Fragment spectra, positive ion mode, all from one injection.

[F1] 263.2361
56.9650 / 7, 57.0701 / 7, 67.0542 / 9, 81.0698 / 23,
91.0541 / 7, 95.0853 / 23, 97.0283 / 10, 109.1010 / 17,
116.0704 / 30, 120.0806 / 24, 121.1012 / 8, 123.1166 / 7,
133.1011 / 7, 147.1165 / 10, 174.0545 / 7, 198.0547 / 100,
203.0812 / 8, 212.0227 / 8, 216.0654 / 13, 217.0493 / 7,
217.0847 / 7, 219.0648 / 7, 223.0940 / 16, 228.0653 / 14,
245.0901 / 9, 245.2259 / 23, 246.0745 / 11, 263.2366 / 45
Losses from the precursor: H2O to 245.2259. Small ions: 147.1165 C11H15+, 133.1011 C10H13+, 123.1166 C9H15+, 121.1012 C9H13+, 109.1010 C8H13+, 95.0853 C7H11+, 91.0541 C7H7+, 81.0698 C6H9+, 67.0542 C5H7+, 57.0701 C4H9+. Observed at 113 s.

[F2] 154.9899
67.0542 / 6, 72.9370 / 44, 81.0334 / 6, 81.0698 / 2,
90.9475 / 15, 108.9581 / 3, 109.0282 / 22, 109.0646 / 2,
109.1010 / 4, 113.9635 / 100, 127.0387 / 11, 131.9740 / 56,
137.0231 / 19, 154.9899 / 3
Reads as iron adduct ion (FeC4H7N2O+). Observed at 115 s.

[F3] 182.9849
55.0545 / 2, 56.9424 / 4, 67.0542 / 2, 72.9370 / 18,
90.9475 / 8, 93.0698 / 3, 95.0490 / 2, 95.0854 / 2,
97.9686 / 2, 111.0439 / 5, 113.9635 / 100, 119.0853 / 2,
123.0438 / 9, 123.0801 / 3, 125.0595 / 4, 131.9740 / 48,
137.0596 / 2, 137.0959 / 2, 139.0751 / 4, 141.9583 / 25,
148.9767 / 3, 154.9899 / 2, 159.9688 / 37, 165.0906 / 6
Likely inorganic or metal-containing ion. Observed at 115 s.

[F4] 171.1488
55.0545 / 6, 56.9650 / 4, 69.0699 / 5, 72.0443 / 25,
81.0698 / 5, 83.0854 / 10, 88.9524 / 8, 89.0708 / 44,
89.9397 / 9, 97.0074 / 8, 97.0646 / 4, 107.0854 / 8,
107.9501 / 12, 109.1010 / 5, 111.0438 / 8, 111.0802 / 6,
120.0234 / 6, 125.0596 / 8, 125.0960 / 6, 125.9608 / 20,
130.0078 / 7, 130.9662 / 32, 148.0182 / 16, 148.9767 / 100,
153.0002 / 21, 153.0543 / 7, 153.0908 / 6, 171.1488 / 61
Tentative composition C9H19N2O+. Much of the strong signal is not assigned to this ion. Observed at 117 s.

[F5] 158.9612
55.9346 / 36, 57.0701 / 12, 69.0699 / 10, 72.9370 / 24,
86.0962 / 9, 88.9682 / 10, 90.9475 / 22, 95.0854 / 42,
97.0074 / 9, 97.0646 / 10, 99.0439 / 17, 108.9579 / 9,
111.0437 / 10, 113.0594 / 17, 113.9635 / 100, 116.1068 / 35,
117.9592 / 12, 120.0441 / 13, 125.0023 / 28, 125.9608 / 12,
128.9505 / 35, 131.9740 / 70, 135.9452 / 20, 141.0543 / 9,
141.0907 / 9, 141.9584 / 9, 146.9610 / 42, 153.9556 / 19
Reads as iron adduct ion (FeC3H5NO3+). Observed at 118 s.

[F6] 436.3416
57.0701 / 10 "C4H9+", 71.0854 / 19 "C5H11+", 103.0610 / 3, 103.1166 / 2,
149.0231 / 100 "C8H5O3+", 150.0260 / 5, 160.1212 / 3, 167.0339 / 23 "C8H7O4+",
209.0278 / 3, 235.0034 / 3, 236.0229 / 6, 347.0382 / 3,
354.0565 / 3, 395.0016 / 4
C26H46NO4+; most likely C26H42O4 as [M+NH4]+. No structure assigned. Class: Benzene and substituted derivatives. Observed at 119 s.
Candidates for C26H42O4 [M+NH4]+, with the chance of each: Dinonyl phthalate, CCCCCCCCCOC(=O)c1ccccc1C(=O)OCCCCCCCCC: 11%; Octyl decyl phthalate, CCCCCCCCCCOC(=O)c1ccccc1C(=O)OCCCCCCCC: 5%; 1-O-heptyl 2-O-undecyl benzene-1,2-dicarboxylate, CCCCCCCCCCCOC(=O)c1ccccc1C(=O)OCCCCCCC: 4%; bis(2-ethylheptyl) benzene-1,2-dicarboxylate, CCCCCC(CC)COC(=O)c1ccccc1C(=O)OCC(CC)CCCCC: 3%; not listed: 77%

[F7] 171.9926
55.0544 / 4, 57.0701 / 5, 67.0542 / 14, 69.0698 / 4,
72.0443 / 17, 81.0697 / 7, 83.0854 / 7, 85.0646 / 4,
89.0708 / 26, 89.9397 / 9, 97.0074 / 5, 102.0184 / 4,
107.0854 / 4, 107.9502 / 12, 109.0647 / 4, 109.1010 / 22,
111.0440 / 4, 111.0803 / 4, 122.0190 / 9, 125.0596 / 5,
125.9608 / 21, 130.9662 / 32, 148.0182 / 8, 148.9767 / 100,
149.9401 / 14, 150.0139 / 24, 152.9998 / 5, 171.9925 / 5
Likely inorganic or metal-containing ion. Observed at 119 s.

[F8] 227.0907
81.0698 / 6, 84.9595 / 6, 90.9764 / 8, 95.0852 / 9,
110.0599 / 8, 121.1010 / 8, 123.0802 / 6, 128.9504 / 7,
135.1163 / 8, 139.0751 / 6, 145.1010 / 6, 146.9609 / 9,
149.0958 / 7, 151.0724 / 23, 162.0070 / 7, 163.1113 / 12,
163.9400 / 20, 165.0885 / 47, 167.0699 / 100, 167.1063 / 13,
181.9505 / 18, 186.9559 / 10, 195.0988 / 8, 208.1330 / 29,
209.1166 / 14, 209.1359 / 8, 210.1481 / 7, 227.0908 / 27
Tentative composition C11H15O5+. Observed at 121 s.

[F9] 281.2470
55.0544 / 24 "C4H7+", 57.0701 / 25 "C4H9+", 67.0542 / 23 "C5H7+", 69.0698 / 73 "C5H9+",
71.0855 / 21 "C5H11+", 81.0698 / 50 "C6H9+", 83.0853 / 69 "C6H11+ loss of C12H22O2", 95.0854 / 53 "C7H11+ loss of C11H22O2",
97.1011 / 73 "C7H13+ loss of C11H20O2", 107.0851 / 20 "C8H11+ loss of C10H22O2", 109.1010 / 37 "C8H13+ loss of C10H20O2", 111.1166 / 35 "C8H15+ loss of C10H18O2",
119.0853 / 20 "C9H11+ loss of C9H22O2", 120.0442 / 26, 121.1009 / 24 "C9H13+ loss of C9H20O2", 133.1009 / 25 "C10H13+ loss of C8H20O2",
135.1167 / 20 "C10H15+ loss of C8H18O2", 147.1165 / 27 "C11H15+ loss of C7H18O2", 161.1320 / 22, 175.1478 / 19,
198.0546 / 84, 228.0650 / 25, 240.0320 / 100, 245.0802 / 19,
245.2261 / 54 "C18H29+ loss of 2 H2O", 246.0753 / 32, 263.2362 / 38 "C18H31O+ loss of H2O", 264.0862 / 50
Composition C18H33O2+; not identified further. Observed at 121 s.

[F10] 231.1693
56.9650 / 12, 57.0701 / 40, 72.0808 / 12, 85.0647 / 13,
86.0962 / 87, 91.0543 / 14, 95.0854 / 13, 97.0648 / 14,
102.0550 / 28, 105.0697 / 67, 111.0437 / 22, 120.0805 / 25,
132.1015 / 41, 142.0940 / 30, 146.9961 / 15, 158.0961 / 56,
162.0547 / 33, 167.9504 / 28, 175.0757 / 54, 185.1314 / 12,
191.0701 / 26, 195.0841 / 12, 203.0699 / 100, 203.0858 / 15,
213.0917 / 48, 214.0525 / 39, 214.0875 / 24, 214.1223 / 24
Tentative composition C11H23N2O3+. A better scan would help confirm this. Observed at 122 s.

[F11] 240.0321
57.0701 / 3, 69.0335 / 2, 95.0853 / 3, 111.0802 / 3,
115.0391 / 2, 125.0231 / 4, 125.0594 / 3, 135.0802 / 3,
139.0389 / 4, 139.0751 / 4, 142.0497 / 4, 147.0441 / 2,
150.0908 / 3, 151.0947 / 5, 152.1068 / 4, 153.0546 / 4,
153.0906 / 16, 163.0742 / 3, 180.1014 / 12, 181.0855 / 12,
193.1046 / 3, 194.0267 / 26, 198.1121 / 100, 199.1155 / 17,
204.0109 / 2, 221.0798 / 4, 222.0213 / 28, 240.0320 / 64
Losses from the precursor: H2O to 222.0213, CH2O2 to 194.0267. Observed at 122 s.

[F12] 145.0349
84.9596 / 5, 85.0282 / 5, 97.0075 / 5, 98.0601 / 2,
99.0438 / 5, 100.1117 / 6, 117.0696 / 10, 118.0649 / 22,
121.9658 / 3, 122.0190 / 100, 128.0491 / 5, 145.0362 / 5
Small ions: 99.0438 C5H7O2+. Observed at 122 s.

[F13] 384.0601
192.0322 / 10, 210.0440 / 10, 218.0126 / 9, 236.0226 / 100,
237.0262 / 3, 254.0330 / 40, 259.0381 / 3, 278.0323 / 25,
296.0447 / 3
Unknown. Observed at 123 s.

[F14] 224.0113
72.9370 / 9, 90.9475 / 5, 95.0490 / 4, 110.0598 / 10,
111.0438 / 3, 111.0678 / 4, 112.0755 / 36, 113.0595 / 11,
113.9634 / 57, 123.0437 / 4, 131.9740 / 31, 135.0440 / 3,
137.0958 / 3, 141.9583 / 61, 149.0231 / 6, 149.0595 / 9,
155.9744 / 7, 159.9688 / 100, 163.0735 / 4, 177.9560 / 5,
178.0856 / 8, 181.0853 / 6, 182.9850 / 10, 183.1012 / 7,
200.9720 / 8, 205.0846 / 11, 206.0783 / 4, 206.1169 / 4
Reads as iron adduct ion (FeC7H10N3O2+). Observed at 124 s.

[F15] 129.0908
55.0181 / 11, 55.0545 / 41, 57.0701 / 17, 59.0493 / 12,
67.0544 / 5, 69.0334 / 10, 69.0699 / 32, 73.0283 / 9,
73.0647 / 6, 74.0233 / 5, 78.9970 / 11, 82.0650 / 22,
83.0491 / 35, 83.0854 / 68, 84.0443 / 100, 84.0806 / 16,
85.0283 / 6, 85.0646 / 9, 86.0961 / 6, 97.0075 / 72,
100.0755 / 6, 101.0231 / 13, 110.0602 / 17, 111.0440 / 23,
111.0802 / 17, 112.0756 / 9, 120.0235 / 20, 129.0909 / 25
Losses from the precursor: H2O to 111.0802, CH2O2 to 83.0854, C2H6O to 83.0491, C2H4O2 to 69.0699. Small ions: 111.0802 C7H11O+, 100.0755 C5H10NO+, 85.0646 C5H9O+, 85.0283 C4H5O2+, 84.0806 C5H10N+, 84.0443 C4H6NO+, 83.0854 C6H11+, 83.0491 C5H7O+, 82.0650 C5H8N+, 73.0647 C4H9O+, 73.0283 C3H5O2+, 69.0699 C5H9+, 69.0334 C4H5O+, 67.0544 C5H7+, 59.0493 C3H7O+, 57.0701 C4H9+, 55.0545 C4H7+, 55.0181 C3H3O+. Observed at 124 s.

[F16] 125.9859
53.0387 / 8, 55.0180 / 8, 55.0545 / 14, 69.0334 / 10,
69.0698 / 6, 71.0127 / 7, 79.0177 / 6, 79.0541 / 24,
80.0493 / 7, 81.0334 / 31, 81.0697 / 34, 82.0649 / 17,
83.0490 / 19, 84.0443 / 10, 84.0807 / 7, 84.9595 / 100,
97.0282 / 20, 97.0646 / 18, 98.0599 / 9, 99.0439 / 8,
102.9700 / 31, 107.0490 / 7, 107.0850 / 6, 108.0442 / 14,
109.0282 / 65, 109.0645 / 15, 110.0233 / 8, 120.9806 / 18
Small ions: 79.0177 C5H3O+. Observed at 126 s.

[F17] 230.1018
57.0701 / 33 "C4H9+ loss of C6H7NO5", 67.0544 / 16 "C5H7+ loss of C5H9NO5", 81.0697 / 11 "C6H9+ loss of C4H7NO5", 85.0646 / 12 "C5H9O+ loss of C5H7NO4",
86.0962 / 9 "C5H12N+ loss of C5H4O5", 95.0851 / 9 "C7H11+ loss of C3H5NO5", 100.0391 / 18 "C4H6NO2+ loss of C6H10O3", 105.0697 / 64 "C8H9+ loss of C2H7NO5",
106.0732 / 8, 109.1009 / 23 "C8H13+ loss of C2H3NO5", 123.0803 / 11 "C8H11O+ loss of C2H5NO4", 125.0597 / 14 "C7H9O2+ loss of C3H7NO3",
125.0706 / 82, 128.0341 / 14 "C5H6NO3+ loss of C5H10O2", 130.0861 / 9 "C6H12NO2+ loss of C4H4O3", 141.0907 / 100 "C8H13O2+ loss of C2H3NO3",
151.0750 / 11 "C9H11O2+ loss of CH5NO3", 153.0542 / 9 "C8H9O3+ loss of C2H7NO2", 166.0858 / 16 "C9H12NO2+ loss of CH2O2 + H2O", 170.0806 / 11 "C8H12NO3+ loss of C2H4O2",
170.1173 / 7, 173.1167 / 8, 184.0965 / 30 "C9H14NO3+ loss of CH2O2", 194.0808 / 38 "C10H12NO3+ loss of 2 H2O",
203.0699 / 9, 212.0903 / 33 "C10H14NO4+ loss of H2O", 213.0753 / 8 "C10H13O5+ loss of NH3", 230.1011 / 8 "precursor"
C10H16NO5+; most likely C10H15NO5 as [M+H]+. No structure assigned. Observed at 126 s.

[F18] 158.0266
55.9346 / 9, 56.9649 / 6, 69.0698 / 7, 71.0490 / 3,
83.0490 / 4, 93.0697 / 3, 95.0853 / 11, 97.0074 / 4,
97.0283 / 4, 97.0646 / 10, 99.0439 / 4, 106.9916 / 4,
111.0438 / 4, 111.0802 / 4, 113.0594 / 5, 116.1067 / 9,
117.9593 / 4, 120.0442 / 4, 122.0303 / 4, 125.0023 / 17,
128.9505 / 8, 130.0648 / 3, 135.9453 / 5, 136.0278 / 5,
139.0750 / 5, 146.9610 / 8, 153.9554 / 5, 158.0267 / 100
Tentative composition C6H8NO2S+. The call may need more than this one scan. Observed at 126 s.

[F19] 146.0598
55.0544 / 1, 69.0334 / 1, 72.0807 / 1, 85.0283 / 1,
86.0963 / 1, 91.0540 / 4 "C7H7+ loss of C2HNO", 97.0076 / 1, 99.0439 / 1,
100.0756 / 2, 100.1117 / 4, 103.0540 / 3 "C8H7+ loss of HNCO", 105.0698 / 2,
117.0698 / 1, 118.0649 / 23 "C8H8N+ loss of CO", 119.0488 / 4 "C8H7O+ loss of HCN", 119.0682 / 1,
119.0854 / 2, 122.0190 / 19, 123.0225 / 1, 123.9641 / 1,
124.0146 / 3, 128.0492 / 8 "C9H6N+ loss of H2O", 130.0289 / 1, 146.0598 / 100 "precursor"
Tentative composition C9H8NO+. Observed at 127 s.

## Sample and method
Organism or sample type: Alternaria
MS platform: Q Exactive
Study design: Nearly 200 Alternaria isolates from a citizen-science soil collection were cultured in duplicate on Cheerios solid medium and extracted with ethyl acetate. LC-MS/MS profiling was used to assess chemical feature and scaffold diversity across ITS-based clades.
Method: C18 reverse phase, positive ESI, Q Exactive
Extract: ethyl acetate
Time: 3 weeks
Material: fungal culture extract
Title: Chemical and Genetic Fungal Diversity
Keywords: LCMS, ALTERNARIA
MassIVE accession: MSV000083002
